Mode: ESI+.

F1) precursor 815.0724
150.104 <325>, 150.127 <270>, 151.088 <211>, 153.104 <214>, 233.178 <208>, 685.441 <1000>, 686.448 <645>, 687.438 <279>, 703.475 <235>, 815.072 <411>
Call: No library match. No confident formula. Small ions: 150.127 C10H16N+. RT = 787 s

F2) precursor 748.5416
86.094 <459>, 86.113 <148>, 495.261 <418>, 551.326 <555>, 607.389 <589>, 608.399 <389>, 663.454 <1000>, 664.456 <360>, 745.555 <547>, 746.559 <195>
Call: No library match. No confident formula. RT = 779 s

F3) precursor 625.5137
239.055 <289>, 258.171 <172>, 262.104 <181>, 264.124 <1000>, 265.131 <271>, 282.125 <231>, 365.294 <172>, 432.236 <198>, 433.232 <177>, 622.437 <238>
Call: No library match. No confident formula. RT = 620 s

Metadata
Species: Pseudomonas aeruginosa
MS platform: maXis
Preparation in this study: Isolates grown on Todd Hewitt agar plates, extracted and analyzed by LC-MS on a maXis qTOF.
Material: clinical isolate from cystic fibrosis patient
Medium: Todd Hewitt agar
Project: CF Strains Todd Hewitt Agar
Accession: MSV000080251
